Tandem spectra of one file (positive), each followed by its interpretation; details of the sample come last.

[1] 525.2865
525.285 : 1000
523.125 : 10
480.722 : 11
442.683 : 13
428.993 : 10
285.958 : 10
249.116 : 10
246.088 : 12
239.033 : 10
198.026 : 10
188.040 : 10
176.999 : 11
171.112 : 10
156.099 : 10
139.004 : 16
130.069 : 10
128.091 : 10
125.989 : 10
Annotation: Best ion formula, uncertain: C22H46NaO12+. This ion alone may not settle the call. Observed at 2.6 min.

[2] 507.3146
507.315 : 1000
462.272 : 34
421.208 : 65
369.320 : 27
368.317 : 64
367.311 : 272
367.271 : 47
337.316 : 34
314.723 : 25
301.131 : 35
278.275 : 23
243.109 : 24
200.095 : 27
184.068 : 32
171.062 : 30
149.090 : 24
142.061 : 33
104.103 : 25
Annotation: Best ion formula, uncertain: C26H43N4O6+. The call may need more than this one scan. Observed at 6.8 min.

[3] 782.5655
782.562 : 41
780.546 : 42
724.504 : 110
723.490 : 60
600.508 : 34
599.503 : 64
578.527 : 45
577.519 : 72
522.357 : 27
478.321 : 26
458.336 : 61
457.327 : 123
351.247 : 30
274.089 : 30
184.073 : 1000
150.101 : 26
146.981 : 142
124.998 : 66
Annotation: Best ion formula, uncertain: C44H81NO8P+. Class: Glycerophospholipids. Observed at 8.4 min.

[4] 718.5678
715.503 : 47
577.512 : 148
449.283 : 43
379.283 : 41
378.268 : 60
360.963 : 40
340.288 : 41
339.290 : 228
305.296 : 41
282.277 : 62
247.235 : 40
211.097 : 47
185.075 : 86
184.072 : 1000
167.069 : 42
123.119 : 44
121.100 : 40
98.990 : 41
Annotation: Likely the lipid PC O-32:1 (C40H80NO7P, [M+H]+). Observed at 10.0 min.

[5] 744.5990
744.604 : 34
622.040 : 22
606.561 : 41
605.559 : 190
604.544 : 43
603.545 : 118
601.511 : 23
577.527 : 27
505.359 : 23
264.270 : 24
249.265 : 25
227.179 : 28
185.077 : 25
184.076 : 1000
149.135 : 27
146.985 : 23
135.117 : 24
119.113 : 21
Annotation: Likely formula C41H79N2O6P ([M+NH4]+, ion C41H83N3O6P+). Class: Sphingolipids. Observed at 10.5 min.

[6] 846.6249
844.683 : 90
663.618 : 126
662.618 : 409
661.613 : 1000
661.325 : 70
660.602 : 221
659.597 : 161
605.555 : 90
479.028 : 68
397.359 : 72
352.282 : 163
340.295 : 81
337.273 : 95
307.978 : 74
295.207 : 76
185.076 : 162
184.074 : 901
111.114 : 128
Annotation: Likely formula C46H88NO10P ([M+H]+, ion C46H89NO10P+). Class: Glycerophospholipids. Observed at 11.0 min.

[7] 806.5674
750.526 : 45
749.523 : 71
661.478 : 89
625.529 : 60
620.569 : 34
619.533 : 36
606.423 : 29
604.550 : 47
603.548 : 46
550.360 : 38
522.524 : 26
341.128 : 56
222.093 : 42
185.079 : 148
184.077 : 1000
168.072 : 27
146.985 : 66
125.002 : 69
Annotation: Likely formula C46H80NO8P ([M+H]+, ion C46H81NO8P+). Class: Glycerophospholipids. Observed at 11.0 min.

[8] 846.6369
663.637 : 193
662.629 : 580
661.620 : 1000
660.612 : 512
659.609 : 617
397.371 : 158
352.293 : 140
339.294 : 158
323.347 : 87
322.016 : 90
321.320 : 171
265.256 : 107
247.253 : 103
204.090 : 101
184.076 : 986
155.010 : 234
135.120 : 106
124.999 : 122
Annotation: Not annotated. Observed at 11.7 min.

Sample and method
Source: Homo sapiens
Mass spectrometer: maXis
Sample metadata: method: organic extract, maXis; material: gastrointestinal mucosal biopsy or stool
Title: Human dataset
Tags: Human, Gastrointestinal tract
